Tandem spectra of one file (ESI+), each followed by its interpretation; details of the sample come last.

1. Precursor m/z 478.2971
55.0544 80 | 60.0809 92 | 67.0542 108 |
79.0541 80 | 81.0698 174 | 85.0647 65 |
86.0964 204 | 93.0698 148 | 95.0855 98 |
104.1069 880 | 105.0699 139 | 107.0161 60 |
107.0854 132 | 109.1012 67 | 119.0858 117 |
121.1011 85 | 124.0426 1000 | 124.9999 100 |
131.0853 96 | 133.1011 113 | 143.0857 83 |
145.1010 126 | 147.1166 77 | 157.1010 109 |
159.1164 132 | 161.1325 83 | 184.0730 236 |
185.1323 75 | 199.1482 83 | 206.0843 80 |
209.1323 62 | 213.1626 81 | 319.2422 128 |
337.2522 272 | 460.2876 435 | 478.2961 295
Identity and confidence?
Losses from the precursor: H2O to 460.2876. Best ion formula, uncertain: C27H44NO4S+. This scan alone may not settle the call. (p = 0.80). RT = 5.3 min

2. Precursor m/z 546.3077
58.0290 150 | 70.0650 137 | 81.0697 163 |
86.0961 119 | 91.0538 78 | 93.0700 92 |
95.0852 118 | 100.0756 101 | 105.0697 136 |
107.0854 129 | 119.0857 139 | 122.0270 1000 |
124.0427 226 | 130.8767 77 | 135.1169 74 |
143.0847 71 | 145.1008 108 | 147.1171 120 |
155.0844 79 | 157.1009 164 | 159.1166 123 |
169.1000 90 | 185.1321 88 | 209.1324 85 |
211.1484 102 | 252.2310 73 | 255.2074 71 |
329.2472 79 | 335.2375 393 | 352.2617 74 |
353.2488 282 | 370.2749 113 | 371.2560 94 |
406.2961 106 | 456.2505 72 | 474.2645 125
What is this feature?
Losses from the precursor: C6H8O6 to 370.2749. Best ion formula, uncertain: C27H48NO8S+. (p = 0.53). RT = 4.8 min

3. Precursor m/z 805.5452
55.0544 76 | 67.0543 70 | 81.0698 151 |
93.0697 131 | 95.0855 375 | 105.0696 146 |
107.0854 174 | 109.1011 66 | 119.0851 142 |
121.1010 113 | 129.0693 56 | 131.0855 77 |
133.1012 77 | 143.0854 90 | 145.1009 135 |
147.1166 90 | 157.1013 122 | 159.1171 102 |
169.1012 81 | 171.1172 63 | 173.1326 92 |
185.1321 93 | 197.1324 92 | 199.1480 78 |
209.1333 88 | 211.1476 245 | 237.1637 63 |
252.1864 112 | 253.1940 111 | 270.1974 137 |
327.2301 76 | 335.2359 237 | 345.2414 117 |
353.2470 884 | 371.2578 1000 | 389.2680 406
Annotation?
Small ions: 119.0851 C9H11+, 107.0854 C8H11+, 105.0696 C8H9+, 95.0855 C7H11+, 81.0698 C6H9+. No confident formula. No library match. RT = 5.3 min

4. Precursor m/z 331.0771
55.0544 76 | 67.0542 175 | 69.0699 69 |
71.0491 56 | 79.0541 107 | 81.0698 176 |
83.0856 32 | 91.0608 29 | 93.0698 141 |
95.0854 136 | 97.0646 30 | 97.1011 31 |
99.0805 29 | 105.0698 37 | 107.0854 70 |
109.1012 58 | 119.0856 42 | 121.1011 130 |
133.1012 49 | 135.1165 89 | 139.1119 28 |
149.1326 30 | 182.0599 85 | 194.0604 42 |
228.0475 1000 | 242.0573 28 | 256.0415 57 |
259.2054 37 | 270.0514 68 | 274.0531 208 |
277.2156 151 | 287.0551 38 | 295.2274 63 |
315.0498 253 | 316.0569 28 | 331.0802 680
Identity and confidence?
Small ions: 121.1011 C9H13+, 95.0854 C7H11+, 93.0698 C7H9+, 81.0698 C6H9+, 67.0542 C5H7+. Ranked ion formulas (unconfirmed): C12H15N2O9+, score 0.48. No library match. RT = 5.3 min

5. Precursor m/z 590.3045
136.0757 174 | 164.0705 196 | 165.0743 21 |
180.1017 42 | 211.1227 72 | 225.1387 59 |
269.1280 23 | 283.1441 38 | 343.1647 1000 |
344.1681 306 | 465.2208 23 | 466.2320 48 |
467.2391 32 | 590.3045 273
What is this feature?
[M+H]+ of C33H40N4O6; best candidate, uncertain: C=CC1=C(C)C(CC2=NC(=Cc3[nH]c(CC4NC(=O)C(C)=C4CC)c(C)c3CCC(=O)O)C(CCC(=O)O)=C2C)NC1=O. Class: Tetrapyrroles and derivatives. The selected precursor is its M+1 isotope peak. (p = 0.58). RT = 4.8 min

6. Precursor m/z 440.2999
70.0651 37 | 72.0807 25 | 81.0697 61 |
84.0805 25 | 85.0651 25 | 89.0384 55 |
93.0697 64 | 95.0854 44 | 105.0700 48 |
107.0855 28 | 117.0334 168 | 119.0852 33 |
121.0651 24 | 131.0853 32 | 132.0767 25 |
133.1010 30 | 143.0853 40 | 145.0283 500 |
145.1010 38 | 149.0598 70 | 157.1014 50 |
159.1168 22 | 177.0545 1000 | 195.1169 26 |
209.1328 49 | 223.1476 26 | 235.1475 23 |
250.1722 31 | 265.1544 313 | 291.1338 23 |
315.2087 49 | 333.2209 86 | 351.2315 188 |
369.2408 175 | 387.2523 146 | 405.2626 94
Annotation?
Ion C24H42NO6+, likely [M+NH4]+ of C24H38O6; structure open. Class: Steroids and steroid derivatives. This scan alone may not settle the call. (p = 0.90). RT = 4.9 min.
Structure candidates for C24H38O6 [M+NH4]+, most likely first: CC(C=CC(=O)O)C1CCC2C3C(O)C(O)C4CC(O)CCC4(C)C3CC(O)C12C, p=0.12 | CC(CCC(=O)O)C1CCC2C3C(O)CC4CC(=O)C(O)CC4(C)C3CC(O)C12C, p=0.04 | CC(CCC(=O)O)C1CCC2C3C(O)CC4CC(O)CCC4(C)C3(O)CC(=O)C12C, p=0.04 | CC(CCC(=O)O)C1CCC2C3C(O)CC4CC(O)CCC4(C)C3C(O)C(=O)C12C, p=0.03 | Monoketocholic acid, CC(CCC(=O)O)C1CCC2C3C(O)CC4CC(O)CC(=O)C4(C)C3CC(O)C12C, p=0.03 | something else, p=0.74

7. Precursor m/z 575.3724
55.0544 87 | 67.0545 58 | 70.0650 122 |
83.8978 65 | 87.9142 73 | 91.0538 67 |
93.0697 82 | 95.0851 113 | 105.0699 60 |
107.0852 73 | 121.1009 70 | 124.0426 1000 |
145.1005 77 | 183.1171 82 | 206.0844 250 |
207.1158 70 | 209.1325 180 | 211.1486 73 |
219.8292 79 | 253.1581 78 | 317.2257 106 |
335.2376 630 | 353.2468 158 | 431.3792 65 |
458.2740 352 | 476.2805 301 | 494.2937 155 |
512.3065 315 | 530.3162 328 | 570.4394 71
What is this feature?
Losses from the precursor: C2H7N to 530.3162. Small ions: 145.1005 C11H13+, 95.0851 C7H11+, 93.0697 C7H9+, 70.0650 C4H8N+, 55.0544 C4H7+. No confident formula. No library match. RT = 4.9 min

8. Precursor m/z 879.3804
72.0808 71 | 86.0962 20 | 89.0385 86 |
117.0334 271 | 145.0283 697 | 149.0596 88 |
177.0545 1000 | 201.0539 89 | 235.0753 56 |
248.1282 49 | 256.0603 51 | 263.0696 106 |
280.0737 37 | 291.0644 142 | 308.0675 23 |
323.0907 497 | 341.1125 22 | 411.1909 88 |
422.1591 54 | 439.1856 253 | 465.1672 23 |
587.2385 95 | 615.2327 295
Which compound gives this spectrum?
Ion C48H55N4O12+, likely [M+H]+ of C48H54N4O12; structure open. (p = 0.88). RT = 5.1 min

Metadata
Organism: Mus musculus
Instrument: Q Exactive
Study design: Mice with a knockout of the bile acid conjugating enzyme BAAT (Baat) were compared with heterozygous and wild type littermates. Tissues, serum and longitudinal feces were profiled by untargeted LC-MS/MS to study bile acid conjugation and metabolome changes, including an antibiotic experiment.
Sample metadata: genotype: Baat knockout; material: feces; extract: 70% methanol
Title: BAAT knockout mouse metabolome
